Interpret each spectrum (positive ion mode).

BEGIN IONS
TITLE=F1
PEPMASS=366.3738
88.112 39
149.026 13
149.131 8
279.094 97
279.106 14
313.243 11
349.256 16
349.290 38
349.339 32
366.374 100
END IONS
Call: Ion formula probably C24H48NO+. Retention 5.5 min.

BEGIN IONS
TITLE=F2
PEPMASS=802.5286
146.980 2
184.072 4
518.261 4
597.520 2
617.525 1
619.467 11
742.462 1
743.458 10
772.529 1 C43H76NNaO7P+ loss of CH2O
802.536 100 C44H78NNaO8P+ precursor
END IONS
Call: Probably PC 36:5, C44H78NO8P, as [M+Na]+. Retention 5.5 min.

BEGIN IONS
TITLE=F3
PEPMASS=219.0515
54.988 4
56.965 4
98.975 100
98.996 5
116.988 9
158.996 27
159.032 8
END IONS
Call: Likely metal adduct ion. Retention 5.6 min.

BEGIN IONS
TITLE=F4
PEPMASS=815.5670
219.175 44 C15H23O+
233.190 19 C16H25O+
362.173 3
580.366 3 C35H50NO6+
753.514 3
757.557 5 C48H73N2O5+ loss of CH2N2O
784.533 4
798.541 12 C49H72N3O6+ loss of NH3
804.580 3
815.566 100 C49H75N4O6+ precursor
END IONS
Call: Ion formula probably C49H75N4O6+. Retention 5.6 min.

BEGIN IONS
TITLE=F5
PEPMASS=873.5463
88.113 12
184.071 18
219.167 11
613.519 100 C40H69O4+
756.553 10
787.506 13
796.464 8
807.504 21 C41H76O13P+ loss of C5H6
813.511 16
873.534 47
END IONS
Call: [M+H]+ of PI 37:4, C46H81O13P. This scan alone may not settle the call. Retention 5.7 min.

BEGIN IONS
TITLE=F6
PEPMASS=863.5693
264.267 22
265.271 13
502.499 5
503.497 10
520.505 37 C38H64+•
521.512 75 C38H65+
539.515 10
603.533 71 C39H71O4+
803.546 4 C43H80O11P+ loss of C2H4O2
845.615 100
END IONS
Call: Ion formula probably C45H84O13P+. Retention 6.0 min.

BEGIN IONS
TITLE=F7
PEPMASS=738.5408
184.077 100 C12H10NO+
522.505 21
523.518 16
549.476 64
597.476 79
597.495 39
679.482 27
684.466 24
732.529 43
732.559 71
END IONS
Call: Ion formula probably C40H78NNaO7P+. This ion alone may not settle the call. Retention 6.1 min.

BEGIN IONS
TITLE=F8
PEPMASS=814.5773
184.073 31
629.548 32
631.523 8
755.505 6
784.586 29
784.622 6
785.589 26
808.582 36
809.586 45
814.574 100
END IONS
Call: Ion formula probably C46H82NNaO7P+. This ion alone may not settle the call. Retention 6.4 min.

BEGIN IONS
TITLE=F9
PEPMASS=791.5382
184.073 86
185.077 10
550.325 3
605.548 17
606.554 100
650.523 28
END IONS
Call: Ion formula probably C45H77NO8P+. What was isolated is the M+1 isotope of that ion. Retention 6.4 min.

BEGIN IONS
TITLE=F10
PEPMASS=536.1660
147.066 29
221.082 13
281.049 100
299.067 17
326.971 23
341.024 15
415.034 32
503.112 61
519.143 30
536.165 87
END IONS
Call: Likely siloxane background ion. Retention 7.0 min.

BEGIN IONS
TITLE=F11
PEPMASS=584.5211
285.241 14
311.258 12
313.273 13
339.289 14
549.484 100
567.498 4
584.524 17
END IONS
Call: The ion is C35H70NO5+. Retention 7.5 min.

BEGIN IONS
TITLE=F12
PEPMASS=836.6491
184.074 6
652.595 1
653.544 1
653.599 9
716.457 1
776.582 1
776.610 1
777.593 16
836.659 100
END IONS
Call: Ion formula probably C47H92NNaO7P+. This ion alone may not settle the call. Retention 7.6 min.

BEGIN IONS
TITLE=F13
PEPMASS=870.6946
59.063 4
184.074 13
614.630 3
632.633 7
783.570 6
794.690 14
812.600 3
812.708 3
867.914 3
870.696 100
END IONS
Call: The ion is C50H97NO8P+. Retention 8.4 min.

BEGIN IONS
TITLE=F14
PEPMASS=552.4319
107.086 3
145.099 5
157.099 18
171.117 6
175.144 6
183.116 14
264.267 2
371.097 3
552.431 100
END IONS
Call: Low-mass fragments fit 171.117 C13H15+, 107.086 C8H11+. Retention 8.6 min.

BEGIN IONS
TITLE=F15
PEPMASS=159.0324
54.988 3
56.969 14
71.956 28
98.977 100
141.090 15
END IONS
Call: Likely inorganic or metal-containing ion. Retention 8.7 min.

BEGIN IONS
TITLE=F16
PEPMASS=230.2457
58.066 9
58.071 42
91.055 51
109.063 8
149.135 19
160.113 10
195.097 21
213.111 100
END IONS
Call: Unknown. Retention 8.8 min.

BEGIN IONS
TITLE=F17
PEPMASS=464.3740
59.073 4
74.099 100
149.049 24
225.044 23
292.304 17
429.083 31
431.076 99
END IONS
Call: Ion formula probably C28H50NO4+. This scan alone may not settle the call. Much of the strong signal is not assigned to this ion. Retention 8.8 min.

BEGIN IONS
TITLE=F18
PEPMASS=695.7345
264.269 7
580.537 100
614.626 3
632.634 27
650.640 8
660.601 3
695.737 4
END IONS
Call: Likely inorganic or metal-containing ion. Retention 9.0 min.

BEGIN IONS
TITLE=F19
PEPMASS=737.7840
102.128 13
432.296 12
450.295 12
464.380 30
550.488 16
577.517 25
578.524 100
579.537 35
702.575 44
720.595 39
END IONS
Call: Low-mass fragments fit 102.128 C6H16N+. Retention 9.4 min.

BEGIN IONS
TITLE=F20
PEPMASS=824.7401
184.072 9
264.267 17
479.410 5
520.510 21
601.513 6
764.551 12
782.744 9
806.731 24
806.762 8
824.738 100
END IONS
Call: Mass differences fit H2O to 806.731. Retention 9.5 min.

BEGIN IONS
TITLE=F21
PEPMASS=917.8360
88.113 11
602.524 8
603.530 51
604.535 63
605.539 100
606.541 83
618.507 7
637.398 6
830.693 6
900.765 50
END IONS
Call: Ion formula probably C58H110NO6+. What was isolated is the M+1 isotope of that ion. Retention 10.0 min.

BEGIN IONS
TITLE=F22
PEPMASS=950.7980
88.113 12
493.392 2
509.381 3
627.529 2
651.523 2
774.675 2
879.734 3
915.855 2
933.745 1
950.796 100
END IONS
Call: Low-mass fragments fit 88.113 C5H14N+. Retention 10.1 min.

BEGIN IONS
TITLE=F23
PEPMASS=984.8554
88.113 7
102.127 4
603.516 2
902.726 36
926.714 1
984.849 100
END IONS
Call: Low-mass fragments fit 102.127 C6H16N+, 88.113 C5H14N+. Retention 10.1 min.

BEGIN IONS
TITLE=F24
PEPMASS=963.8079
59.063 6
599.497 2 C34H67N2O6+
877.739 2
878.728 32 C56H96NO6+ loss of C5H11N
903.746 2 C59H99O6+ loss of C2H8N2
919.658 2
919.688 3
946.773 2
946.860 3
963.811 100 C61H107N2O6+ precursor
END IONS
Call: Ion formula probably C61H107N2O6+. This ion alone may not settle the call. Retention 10.3 min.

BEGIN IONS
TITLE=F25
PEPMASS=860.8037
561.520 46
563.537 76 C37H71O3+
565.549 11
573.490 13
587.539 62 C39H71O3+
601.518 17
603.536 17 C39H71O4+
759.563 15
843.773 24
860.803 100 C55H106NO5+ precursor
END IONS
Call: Ion formula probably C55H106NO5+. This ion alone may not settle the call. Retention 10.9 min.

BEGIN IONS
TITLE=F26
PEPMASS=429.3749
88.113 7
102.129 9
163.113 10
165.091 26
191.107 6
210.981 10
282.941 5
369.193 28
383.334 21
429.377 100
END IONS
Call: The ion is C29H49O2+. This scan alone may not settle the call. Retention 11.7 min.

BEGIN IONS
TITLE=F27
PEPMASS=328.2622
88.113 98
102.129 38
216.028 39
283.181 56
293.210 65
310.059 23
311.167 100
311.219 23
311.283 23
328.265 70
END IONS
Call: Low-mass fragments fit 88.113 C5H14N+. Retention 11.8 min.

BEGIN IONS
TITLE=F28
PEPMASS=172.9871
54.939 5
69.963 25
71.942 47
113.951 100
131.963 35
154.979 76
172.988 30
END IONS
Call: Likely inorganic or metal-containing ion. Retention 12.1 min.

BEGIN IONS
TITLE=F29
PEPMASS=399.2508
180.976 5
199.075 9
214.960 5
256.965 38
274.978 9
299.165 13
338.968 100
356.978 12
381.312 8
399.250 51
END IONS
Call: Ion formula probably C18H40O7P+. Much of the strong signal is not assigned to this ion. Retention 12.4 min.

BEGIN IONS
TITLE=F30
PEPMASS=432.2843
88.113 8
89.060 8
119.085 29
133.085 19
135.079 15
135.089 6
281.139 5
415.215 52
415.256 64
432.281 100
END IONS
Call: Low-mass fragments fit 119.085 C9H11+, 89.060 C4H9O2+. Retention 12.5 min.

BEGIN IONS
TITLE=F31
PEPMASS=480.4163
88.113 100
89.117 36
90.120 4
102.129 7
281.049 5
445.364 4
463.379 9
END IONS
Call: Low-mass fragments fit 102.129 C6H16N+, 88.113 C5H14N+. Retention 13.2 min.

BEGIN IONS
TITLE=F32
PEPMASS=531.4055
57.071 2
71.088 2
88.111 2
105.001 13 C3H5O2S+
273.192 2
345.209 10 C18H33O4S+
357.084 3
427.016 1
449.361 9 C28H49O4+ loss of C2H10OS
531.408 100 C30H59O5S+ precursor
END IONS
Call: [M+H]+ of C30H58O5S; a weak lead is CCCCCCCCCCCCOC(=O)CCSCCC(=O)OCCCCCCC(O)CCCCC or something close to it. This scan alone may not settle the call. Retention 13.7 min.
Ranked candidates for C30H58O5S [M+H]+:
  Didodecyl 3,3'-sulphinylbispropionate, CCCCCCCCCCCCOC(=O)CC[S+]([O-])CCC(=O)OCCCCCCCCCCCC 0.24
  CCCCCCCCCCCCOC(=O)CCSCC(O)C(=O)OCCCCCCCCCCCC 0.04
  CCCCCCCCCCCCOC(=O)CCSCCC(=O)OCCCCCCC(O)CCCCC 0.04
  not listed 0.68

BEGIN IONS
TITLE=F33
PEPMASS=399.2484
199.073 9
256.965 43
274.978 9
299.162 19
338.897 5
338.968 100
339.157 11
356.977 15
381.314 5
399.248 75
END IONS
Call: Ion formula probably C18H40O7P+. Much of the strong signal is not assigned to this ion. Retention 15.4 min.

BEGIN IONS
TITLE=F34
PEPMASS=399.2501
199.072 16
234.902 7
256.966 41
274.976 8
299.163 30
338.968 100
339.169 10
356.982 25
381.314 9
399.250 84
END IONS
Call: Ion formula probably C18H40O7P+. Retention 15.8 min.

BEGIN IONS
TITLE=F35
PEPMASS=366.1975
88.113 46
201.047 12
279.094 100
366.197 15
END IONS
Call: Formula candidates: C24H29ClN+ (78% of fragment height). Low-mass fragments fit 88.113 C5H14N+. Retention 15.9 min.

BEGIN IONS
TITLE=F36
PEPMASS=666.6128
369.353 100 C27H45+
649.536 8
666.613 26 C45H80NO2+ precursor
END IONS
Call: Ion formula probably C45H80NO2+. This scan alone may not settle the call. Retention 16.6 min.

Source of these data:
Species: Homo sapiens
Clinical group: control
Material: plasma
Project: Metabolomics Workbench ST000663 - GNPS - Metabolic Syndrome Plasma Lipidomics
